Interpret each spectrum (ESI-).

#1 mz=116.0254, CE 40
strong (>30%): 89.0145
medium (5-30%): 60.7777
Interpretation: Likely formula C6H3N3 ([M-H]-, ion C6H2N3-). A better scan would help confirm this. tR 1044 s.
Candidates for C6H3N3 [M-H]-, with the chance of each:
  prop-1-ene-1,1,3-tricarbonitrile, N#CCC=C(C#N)C#N (0.11)
  1H-pyrrole-3,4-dicarbonitrile, N#Cc1c[nH]cc1C#N (0.03)
  1H-pyrrole-2,3-dicarbonitrile, N#Cc1cc[nH]c1C#N (0.03)
  other (0.83)

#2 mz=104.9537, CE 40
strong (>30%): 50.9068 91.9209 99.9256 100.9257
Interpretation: Likely inorganic or metal-containing ion. tR 1014 s.

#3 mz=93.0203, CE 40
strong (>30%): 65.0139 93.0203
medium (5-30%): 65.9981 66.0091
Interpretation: Likely formula C3H2N4 ([M-H]-, ion C3HN4-). tR 1044 s.

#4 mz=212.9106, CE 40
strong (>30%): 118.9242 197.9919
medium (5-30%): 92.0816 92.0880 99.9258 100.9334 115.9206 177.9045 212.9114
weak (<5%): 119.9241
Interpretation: Likely inorganic or metal-containing ion. A better scan would help confirm this. The spectrum may be mixed. tR 1011 s.

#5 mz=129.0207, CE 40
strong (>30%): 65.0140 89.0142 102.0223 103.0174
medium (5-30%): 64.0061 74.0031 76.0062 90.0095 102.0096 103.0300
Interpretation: Best ion formula, uncertain: C6HN4-. The spectrum may be mixed. tR 1026 s.

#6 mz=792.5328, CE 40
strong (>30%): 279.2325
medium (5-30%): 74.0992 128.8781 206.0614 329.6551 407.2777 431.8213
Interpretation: Composition C42H80ClNO8P-; not identified further. A better scan would help confirm this. tR 1019 s.

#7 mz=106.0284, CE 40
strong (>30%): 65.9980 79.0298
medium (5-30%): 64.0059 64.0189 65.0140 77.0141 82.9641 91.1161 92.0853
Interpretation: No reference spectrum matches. Formula: undetermined. The spectrum may be mixed. tR 1031 s.

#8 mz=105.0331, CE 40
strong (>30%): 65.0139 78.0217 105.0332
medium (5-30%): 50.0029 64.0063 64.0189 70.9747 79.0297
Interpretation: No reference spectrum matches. Formula: undetermined. Precursor loses HCN to 78.0217. tR 1030 s.

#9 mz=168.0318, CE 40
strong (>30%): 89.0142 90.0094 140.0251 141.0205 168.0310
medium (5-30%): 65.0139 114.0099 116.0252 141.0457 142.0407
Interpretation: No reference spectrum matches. Formula: undetermined. Precursor loses HCN to 141.0205. The spectrum may be mixed. tR 1026 s.

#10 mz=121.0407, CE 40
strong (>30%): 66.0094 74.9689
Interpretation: Composition C6H5N2O-; not identified further. A better scan would help confirm this. The spectrum may be mixed. tR 1035 s.

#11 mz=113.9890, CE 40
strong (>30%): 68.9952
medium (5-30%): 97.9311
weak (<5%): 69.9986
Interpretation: Likely formula C2HF3O2 ([M-H]-, ion C2F3O2-). What was isolated is the M+1 isotope of that ion. tR 1017 s.

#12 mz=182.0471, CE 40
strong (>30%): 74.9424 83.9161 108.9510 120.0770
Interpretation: Composition C9H4N5-; not identified further. A better scan would help confirm this. Much of the strong signal is not assigned to this ion. tR 1029 s.

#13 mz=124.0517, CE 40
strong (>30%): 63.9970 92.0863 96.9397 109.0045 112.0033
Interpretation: Composition C5H6N3O-; not identified further. A better scan would help confirm this. Much of the strong signal is not assigned to this ion. The spectrum may be mixed. tR 1035 s.

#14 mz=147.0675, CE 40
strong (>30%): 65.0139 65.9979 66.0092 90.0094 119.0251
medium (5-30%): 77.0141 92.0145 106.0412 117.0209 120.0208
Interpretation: Best ion formula, uncertain: C7H7N4-. The spectrum may be mixed. tR 1026 s.
Peak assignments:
  65.0139 C3HN2-
  77.0141 C4HN2-
  90.0094 C4N3-
  106.0412 C5H4N3-

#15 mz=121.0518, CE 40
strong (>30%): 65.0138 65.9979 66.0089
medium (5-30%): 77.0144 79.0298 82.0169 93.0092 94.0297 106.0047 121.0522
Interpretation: Best ion formula, uncertain: C5H5N4-. The spectrum may be mixed. tR 1026 s.

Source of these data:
Sample origin: Canis lupus familiaris
Mass spectrometer: Thermo Q Exactive Orbitrap
Material: serum
Sample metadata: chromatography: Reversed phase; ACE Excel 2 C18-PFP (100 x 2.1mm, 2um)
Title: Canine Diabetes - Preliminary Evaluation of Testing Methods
